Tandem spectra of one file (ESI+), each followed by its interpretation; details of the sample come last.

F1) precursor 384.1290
(117.032, 3)  (145.028, 44)(C9H5O2+)  (146.031, 5)  (149.060, 3)  (162.031, 3)  (177.055, 100)(C10H9O3+)  (178.058, 11)  (219.063, 5)  (251.092, 12)(C13H15O5+ loss of C4H7NO4)
Annotation: Ion formula probably C17H22NO9+. RT = 176 s

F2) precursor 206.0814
(115.054, 100)(C9H7+ loss of C2H5NO3)  (116.056, 6)  (130.031, 7)  (133.065, 7)(C9H9O+ loss of C2H3NO2)  (141.057, 5)  (142.065, 59)(C10H8N+ loss of CH2O2 + H2O)  (143.051, 16)  (143.071, 12)  (144.082, 5)  (161.061, 8)(C10H9O2+ loss of CH3NO)  (170.060, 39)(C11H8NO+ loss of 2 H2O)  (171.066, 9)  (188.071, 50)(C11H10NO2+ loss of H2O)  (189.076, 9)
Annotation: Likely formula C11H11NO3 ([M+H]+, ion C11H12NO3+). RT = 145 s

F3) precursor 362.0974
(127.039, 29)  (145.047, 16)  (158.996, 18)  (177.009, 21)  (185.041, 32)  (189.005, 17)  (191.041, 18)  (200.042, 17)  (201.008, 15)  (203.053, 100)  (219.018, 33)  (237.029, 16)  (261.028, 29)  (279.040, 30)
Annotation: Small ions: 127.039 C6H7O3+. Formula: undetermined. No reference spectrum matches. RT = 297 s

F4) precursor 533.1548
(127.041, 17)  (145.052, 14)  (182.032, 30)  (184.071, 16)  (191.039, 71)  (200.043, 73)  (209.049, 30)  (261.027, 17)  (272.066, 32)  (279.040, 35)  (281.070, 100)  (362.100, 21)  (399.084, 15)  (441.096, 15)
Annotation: Neutral losses: C12H20O10 to 209.049. Ranked ion formulas (unconfirmed): C20H29N4O11S+, score 0.18. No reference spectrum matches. RT = 348 s

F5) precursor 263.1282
(95.086, 8)(C7H11+ loss of C8H8O4)  (103.055, 39)(C8H7+ loss of C7H12O4)  (104.056, 4)  (105.045, 3)  (119.084, 4)  (123.080, 100)(C8H11O+ loss of C7H8O3)  (124.082, 5)  (131.049, 90)(C9H7O+ loss of C6H12O3)  (132.052, 12)  (147.081, 4)  (165.091, 27)(C10H13O2+ loss of C5H6O2)
Annotation: Likely formula C15H18O4 ([M+H]+, ion C15H19O4+). RT = 229 s

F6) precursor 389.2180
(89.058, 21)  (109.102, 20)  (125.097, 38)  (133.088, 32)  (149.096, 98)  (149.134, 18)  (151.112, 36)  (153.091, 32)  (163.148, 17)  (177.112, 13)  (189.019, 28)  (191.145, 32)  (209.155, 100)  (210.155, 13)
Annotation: Ion formula probably C19H33O8+. A better scan would help confirm this. RT = 199 s

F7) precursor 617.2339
(250.123, 34)(C17H16NO+)  (260.107, 17)(C18H14NO+)  (306.113, 92)(C19H16NO3+)  (323.139, 100)(C19H19N2O3+)  (324.143, 19)  (412.176, 15)(C23H26NO6+)  (455.986, 15)  (468.165, 25)(C25H26NO8+ loss of C5H11NO4)  (475.993, 18)  (477.989, 31)  (485.193, 70)(C25H29N2O8+ loss of C5H8O4)  (486.197, 17)  (540.006, 80)  (558.017, 28)
Annotation: Ion formula probably C30H37N2O12+. RT = 204 s

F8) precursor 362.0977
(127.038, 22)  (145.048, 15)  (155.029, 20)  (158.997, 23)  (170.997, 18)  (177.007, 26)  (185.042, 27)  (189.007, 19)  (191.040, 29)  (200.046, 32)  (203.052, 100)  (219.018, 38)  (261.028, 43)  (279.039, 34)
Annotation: Neutral losses: C6H10O5 to 200.046. Formula: undetermined. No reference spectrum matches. RT = 328 s

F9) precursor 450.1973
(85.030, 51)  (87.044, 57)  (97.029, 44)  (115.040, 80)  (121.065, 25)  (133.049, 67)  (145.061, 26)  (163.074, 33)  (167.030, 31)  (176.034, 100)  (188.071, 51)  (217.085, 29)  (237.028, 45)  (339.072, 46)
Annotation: The ion is C19H32NO11+. RT = 58 s

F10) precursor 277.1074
(123.082, 27)  (129.070, 16)(C10H9+ loss of C5H8O5)  (135.080, 100)(C9H11O+ loss of C6H6O4)  (142.077, 42)(C11H10+•)  (149.059, 16)(C9H9O2+ loss of C6H8O3)  (157.101, 20)(C12H13+ loss of C3H4O5)  (172.087, 20)  (173.096, 59)(C12H13O+ loss of C3H4O4)  (175.113, 27)  (185.096, 60)(C13H13O+ loss of C2H4O4)  (187.112, 15)(C13H15O+ loss of C2H2O4)  (188.082, 22)  (213.093, 58)  (214.095, 14)
Annotation: Likely formula C15H16O5 ([M+H]+, ion C15H17O5+). RT = 237 s.
Structure candidates for C15H16O5 [M+H]+, most likely first: C=C1C(=O)OC2C1C(O)C=C(C)C1C(=O)C=C(CO)C12 (46%) | something else (54%)

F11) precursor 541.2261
(209.155, 24)  (280.110, 19)(C18H16O3+•)  (335.096, 24)(C13H19O10+)  (541.226, 100)(C24H38NaO12+ (precursor))
Annotation: Ion formula probably C24H38NaO12+. RT = 198 s

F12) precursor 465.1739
(153.054, 5)(C8H9O3+)  (175.078, 4)  (185.042, 3)  (187.114, 4)  (203.106, 4)  (217.122, 5)(C14H17O2+)  (247.133, 7)(C15H19O3+)  (265.142, 12)(C15H21O4+)  (266.146, 3)  (303.121, 100)(C15H20NaO5+ loss of C6H10O5)  (304.129, 38)(C15H21NaO5+•)  (305.136, 7)(C15H22NaO5+ loss of C6H8O5)  (465.172, 36)(C21H30NaO10+ (precursor))
Annotation: Likely formula C21H30O10 ([M+Na]+, ion C21H30NaO10+). A better scan would help confirm this. RT = 190 s

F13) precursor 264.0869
(91.056, 4)  (95.086, 6)(C7H11+ loss of C6H3NO5)  (103.054, 47)(C8H7+ loss of C5H7NO5)  (122.071, 3)  (123.081, 53)(C8H11O+ loss of C5H3NO4)  (124.083, 5)  (128.987, 3)  (131.048, 100)(C9H7O+ loss of C4H7NO4)  (132.054, 7)  (165.090, 9)(C10H13O2+ loss of C3HNO3)
Annotation: Ion formula probably C13H14NO5+. RT = 230 s

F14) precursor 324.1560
(86.061, 3)  (87.057, 5)  (120.081, 83)(C8H10N+)  (121.082, 9)  (131.055, 6)  (131.081, 100)(C5H11N2O2+ loss of C10H11NO3)  (132.087, 5)  (159.078, 13)  (166.087, 60)(C9H12NO2+ loss of C6H10N2O3)  (167.089, 6)  (237.125, 10)
Annotation: [M+H]+ of C15H21N3O5; a weak lead is Ser-Ala-Phe, CC(NC(=O)C(N)CO)C(=O)NC(Cc1ccccc1)C(=O)O or something close to it. Class: Polypeptides. RT = 84 s.
Structure candidates for C15H21N3O5 [M+H]+, most likely first: Ser-Ala-Phe, CC(NC(=O)C(N)CO)C(=O)NC(Cc1ccccc1)C(=O)O (66%) | something else (34%)

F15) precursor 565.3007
(135.082, 12)  (175.076, 16)(C11H11O2+)  (187.114, 13)  (189.090, 9)(C12H13O2+)  (193.087, 12)  (201.130, 13)  (203.106, 18)(C13H15O2+)  (211.113, 14)  (217.123, 14)(C14H17O2+)  (229.120, 17)  (247.132, 52)(C15H19O3+)  (248.138, 12)  (265.144, 100)(C15H21O4+)  (266.148, 16)
Annotation: Ion formula probably C30H45O10+. RT = 192 s

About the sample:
Source given for the study: food metagenome
Acquired on: maXis
Extract: ethanol
Method: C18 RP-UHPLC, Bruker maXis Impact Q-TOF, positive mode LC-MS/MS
Material: food and beverage
Data set: Global Foodomics dataset 3500
Tags: food
